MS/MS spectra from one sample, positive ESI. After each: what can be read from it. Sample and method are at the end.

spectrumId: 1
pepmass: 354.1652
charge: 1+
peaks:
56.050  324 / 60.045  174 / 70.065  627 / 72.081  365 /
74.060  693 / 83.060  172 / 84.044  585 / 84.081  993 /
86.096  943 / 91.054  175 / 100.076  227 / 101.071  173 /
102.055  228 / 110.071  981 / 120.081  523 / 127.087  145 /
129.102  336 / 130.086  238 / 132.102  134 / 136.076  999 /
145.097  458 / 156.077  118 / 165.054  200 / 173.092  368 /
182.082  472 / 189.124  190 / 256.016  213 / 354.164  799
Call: Tentative formulas, best first: C16H24N3O6+, score 0.81. If right, neutral C16H23N3O6, [M+H]+. If C16H24N3O6+: fragments: 189.124 C8H17N2O3+, 182.082 C9H12NO3+, 173.092 C7H13N2O3+, 165.054 C9H9O3+, 156.077 C6H10N3O2+, 145.097 C6H13N2O2+, 136.076 C8H10NO+, 132.102 C6H14NO2+, 130.086 C6H12NO2+, 129.102 C6H13N2O+, 127.087 C6H11N2O+, 120.081 C8H10N+, 110.071 C5H8N3+, 102.055 C4H8NO2+, 101.071 C4H9N2O+, 100.076 C5H10NO+, 91.054 C7H7+, 86.096 C5H12N+, 84.081 C5H10N+, 84.044 C4H6NO+, 83.060 C4H7N2+, 74.060 C3H8NO+, 72.081 C4H10N+, 70.065 C4H8N+, 60.045 C2H6NO+, 56.050 C3H6N+. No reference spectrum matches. Observed at 0.7 min.

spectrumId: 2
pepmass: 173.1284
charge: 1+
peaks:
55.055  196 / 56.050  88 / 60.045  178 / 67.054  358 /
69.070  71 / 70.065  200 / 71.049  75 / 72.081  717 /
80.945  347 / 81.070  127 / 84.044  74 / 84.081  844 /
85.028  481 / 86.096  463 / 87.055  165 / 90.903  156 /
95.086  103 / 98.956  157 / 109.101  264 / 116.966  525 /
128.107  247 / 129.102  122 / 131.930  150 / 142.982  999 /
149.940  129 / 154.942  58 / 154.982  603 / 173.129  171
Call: Ion formula C8H17N2O2+; adduct and structure open. Estimated probability 0.92. Observed at 1.2 min.
Assigned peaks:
173.129 C8H17N2O2+ precursor
129.102 C6H13N2O+ (C2H4O lost)
128.107 C7H14NO+ (CH3NO lost)
95.086 C7H11+ (CH6N2O2 lost)
87.055 C3H7N2O+ (C5H10O lost)
86.096 C5H12N+ (C3H5NO2 lost)
85.028 C4H5O2+ (C4H12N2 lost)
84.081 C5H10N+ (C3H7NO2 lost)
84.044 C4H6NO+ (C4H11NO lost)
81.070 C6H9+ (C2H8N2O2 lost)
72.081 C4H10N+
71.049 C4H7O+
70.065 C4H8N+
69.070 C5H9+
67.054 C5H7+
60.045 C2H6NO+
56.050 C3H6N+
55.055 C4H7+
Structure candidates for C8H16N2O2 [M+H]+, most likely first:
N-(4-aminobutyl)-3-oxobutanamide, CC(=O)CC(=O)NCCCCN, p=0.07
CC(=O)C(=O)NCCCCCN (in silico), p=0.04
NCCCCNC(=O)C=CCO (in silico), p=0.03
not listed, p=0.86

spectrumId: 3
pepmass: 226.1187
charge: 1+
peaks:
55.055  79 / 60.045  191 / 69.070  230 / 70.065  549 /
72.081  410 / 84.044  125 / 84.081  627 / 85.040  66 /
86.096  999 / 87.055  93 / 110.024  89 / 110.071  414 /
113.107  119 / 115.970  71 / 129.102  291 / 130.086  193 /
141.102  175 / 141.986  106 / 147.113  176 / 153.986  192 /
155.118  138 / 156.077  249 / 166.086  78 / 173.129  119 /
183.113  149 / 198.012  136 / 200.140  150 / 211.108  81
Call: Tentative composition C10H16N3O3+. Estimated probability 0.54. Observed at 1.3 min.
Assigned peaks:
183.113 C9H15N2O2+ (HNCO lost)
166.086 C9H12NO2+ (CH4N2O lost)
156.077 C6H10N3O2+ (C4H6O lost)
155.118 C8H15N2O+ (C2HNO2 lost)
141.102 C7H13N2O+ (C3H3NO2 lost)
130.086 C6H12NO2+ (C4H4N2O lost)
129.102 C6H13N2O+ (C4H3NO2 lost)
113.107 C6H13N2+
110.071 C5H8N3+
110.024 C5H4NO2+
87.055 C3H7N2O+
86.096 C5H12N+
85.040 C3H5N2O+
84.081 C5H10N+
84.044 C4H6NO+
72.081 C4H10N+
70.065 C4H8N+
69.070 C5H9+
60.045 C2H6NO+
55.055 C4H7+

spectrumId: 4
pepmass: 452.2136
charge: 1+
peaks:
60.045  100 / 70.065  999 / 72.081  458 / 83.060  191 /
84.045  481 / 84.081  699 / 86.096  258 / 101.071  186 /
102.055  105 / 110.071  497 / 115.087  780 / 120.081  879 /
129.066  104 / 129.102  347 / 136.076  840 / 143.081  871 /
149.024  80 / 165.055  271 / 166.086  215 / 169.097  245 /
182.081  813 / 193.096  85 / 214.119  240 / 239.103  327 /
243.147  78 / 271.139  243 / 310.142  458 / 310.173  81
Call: Tentative composition C20H30N5O7+. Estimated probability 0.78. Observed at 1.4 min.
Assigned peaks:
310.173 C10H24N5O6+
271.139 C11H19N4O4+
239.103 C11H15N2O4+
214.119 C9H16N3O3+
182.081 C9H12NO3+
169.097 C8H13N2O2+
166.086 C9H12NO2+
165.055 C9H9O3+
149.024 C8H5O3+
143.081 C6H11N2O2+
136.076 C8H10NO+
129.102 C6H13N2O+
129.066 C5H9N2O2+
120.081 C8H10N+
115.087 C5H11N2O+
110.071 C5H8N3+
102.055 C4H8NO2+
101.071 C4H9N2O+
86.096 C5H12N+
84.081 C5H10N+
84.045 C4H6NO+
83.060 C4H7N2+
72.081 C4H10N+
70.065 C4H8N+
60.045 C2H6NO+
Structure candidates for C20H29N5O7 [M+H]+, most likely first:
CC(N)C(=O)NC(C)C(=O)NC(Cc1ccc(O)cc1)C(=O)NC(C)C(=O)NCC(=O)O, p=0.06
CC(NC(=O)CN)C(=O)NC(C)C(=O)NC(C)C(=O)NC(Cc1ccc(O)cc1)C(=O)O (in silico), p=0.05
not listed, p=0.89

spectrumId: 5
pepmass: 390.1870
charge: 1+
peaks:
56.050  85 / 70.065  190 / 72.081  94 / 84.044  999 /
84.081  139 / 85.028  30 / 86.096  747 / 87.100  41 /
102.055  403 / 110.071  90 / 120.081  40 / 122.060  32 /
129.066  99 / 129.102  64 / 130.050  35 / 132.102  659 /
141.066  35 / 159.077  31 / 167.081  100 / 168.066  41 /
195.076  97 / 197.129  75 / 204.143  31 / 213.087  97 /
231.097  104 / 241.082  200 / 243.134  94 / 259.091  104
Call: [M+H]+ of C16H27N3O8; a weak lead is Glu-Glu-Leu, CC(C)CC(NC(=O)C(CCC(=O)O)NC(=O)C(N)CCC(=O)O)C(=O)O or something close to it. Likely class: Polypeptides. Estimated probability 0.52. Observed at 2.2 min.
Assigned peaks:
243.134 C11H19N2O4+
241.082 C10H13N2O5+
231.097 C9H15N2O5+
213.087 C9H13N2O4+
197.129 C10H17N2O2+
195.076 C9H11N2O3+
168.066 C8H10NO3+
167.081 C8H11N2O2+
132.102 C6H14NO2+
129.102 C6H13N2O+
129.066 C5H9N2O2+
110.071 C5H8N3+
102.055 C4H8NO2+
86.096 C5H12N+
84.081 C5H10N+
84.044 C4H6NO+
72.081 C4H10N+
70.065 C4H8N+
56.050 C3H6N+
Structure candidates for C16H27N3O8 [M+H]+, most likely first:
Glu-Glu-Leu, CC(C)CC(NC(=O)C(CCC(=O)O)NC(=O)C(N)CCC(=O)O)C(=O)O, p=0.34
Glu-Glu-Ile, CCC(C)C(NC(=O)C(CCC(=O)O)NC(=O)C(N)CCC(=O)O)C(=O)O, p=0.10
not listed, p=0.56

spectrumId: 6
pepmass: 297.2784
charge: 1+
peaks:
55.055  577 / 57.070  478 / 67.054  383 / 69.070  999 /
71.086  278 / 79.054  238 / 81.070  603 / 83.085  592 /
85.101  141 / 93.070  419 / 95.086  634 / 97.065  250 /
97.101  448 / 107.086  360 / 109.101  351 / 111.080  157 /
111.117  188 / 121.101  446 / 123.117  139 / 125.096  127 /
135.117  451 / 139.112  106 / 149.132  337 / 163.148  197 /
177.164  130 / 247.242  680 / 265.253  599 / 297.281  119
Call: Tentatively the lipid FA 18:1 methyl ester (C19H36O2, [M+H]+). Estimated probability 0.65. Observed at 3.8 min.
Assigned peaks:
297.281 C19H37O2+ precursor
265.253 C18H33O+ (CH4O lost)
247.242 C18H31+ (CH6O2 lost)
163.148 C12H19+
149.132 C11H17+
139.112 C9H15O+
135.117 C10H15+
125.096 C8H13O+
123.117 C9H15+
121.101 C9H13+
111.117 C8H15+
111.080 C7H11O+
109.101 C8H13+
107.086 C8H11+
97.101 C7H13+
97.065 C6H9O+
95.086 C7H11+
93.070 C7H9+
85.101 C6H13+
83.085 C6H11+
81.070 C6H9+
79.054 C6H7+
71.086 C5H11+
69.070 C5H9+
67.054 C5H7+
57.070 C4H9+
55.055 C4H7+

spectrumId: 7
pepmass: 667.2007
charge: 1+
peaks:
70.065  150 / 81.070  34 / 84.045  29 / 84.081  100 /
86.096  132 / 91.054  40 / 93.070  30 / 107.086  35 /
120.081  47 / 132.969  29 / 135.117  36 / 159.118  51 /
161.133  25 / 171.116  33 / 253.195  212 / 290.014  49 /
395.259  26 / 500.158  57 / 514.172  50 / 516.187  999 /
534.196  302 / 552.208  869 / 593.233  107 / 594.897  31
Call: Fragments with one fitting formula: 86.096 C5H12N+, 84.081 C5H10N+, 70.065 C4H8N+. Possible markers: 70.065 (proline immonium). No confident formula. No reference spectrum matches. Observed at 5.9 min.

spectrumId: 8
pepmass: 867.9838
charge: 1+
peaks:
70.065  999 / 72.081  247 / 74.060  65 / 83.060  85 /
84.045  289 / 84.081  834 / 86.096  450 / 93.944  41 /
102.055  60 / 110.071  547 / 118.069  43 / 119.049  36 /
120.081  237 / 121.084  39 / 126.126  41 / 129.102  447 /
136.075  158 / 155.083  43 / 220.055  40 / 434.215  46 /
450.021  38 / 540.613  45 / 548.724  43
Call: Fragments with one fitting formula: 129.102 C6H13N2O+, 120.081 C8H10N+, 110.071 C5H8N3+, 102.055 C4H8NO2+, 86.096 C5H12N+, 84.081 C5H10N+, 84.045 C4H6NO+, 83.060 C4H7N2+, 74.060 C3H8NO+, 72.081 C4H10N+, 70.065 C4H8N+. Possible markers: 120.081 (phenylalanine immonium), 110.071 (histidine immonium), 86.096 (leucine or isoleucine immonium). No confident formula. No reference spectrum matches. Observed at 6.2 min.

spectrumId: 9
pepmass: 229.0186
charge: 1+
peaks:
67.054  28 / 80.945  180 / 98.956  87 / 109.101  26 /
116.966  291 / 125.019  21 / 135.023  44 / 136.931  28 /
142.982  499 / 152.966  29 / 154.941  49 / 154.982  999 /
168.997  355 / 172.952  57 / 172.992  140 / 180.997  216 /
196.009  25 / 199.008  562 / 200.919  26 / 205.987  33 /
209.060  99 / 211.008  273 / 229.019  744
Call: Losses from the precursor: H2O to 211.008, CH2O to 199.008, C2H4O2 to 168.997. No confident formula. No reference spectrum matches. Observed at 7.5 min.

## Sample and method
Sample origin: Mus musculus
Acquired on: Q Exactive
Study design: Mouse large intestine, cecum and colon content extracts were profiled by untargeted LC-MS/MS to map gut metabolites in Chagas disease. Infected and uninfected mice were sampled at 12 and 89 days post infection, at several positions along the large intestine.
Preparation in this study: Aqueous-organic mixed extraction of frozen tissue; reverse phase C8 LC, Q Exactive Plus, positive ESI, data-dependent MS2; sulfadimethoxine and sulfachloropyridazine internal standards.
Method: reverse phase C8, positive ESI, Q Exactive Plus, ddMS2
Treatment: uninfected control
Time: 89 days post infection
Health: healthy
Material: cecum tissue
Dataset: Mice GIMap Large-Intestine Positive
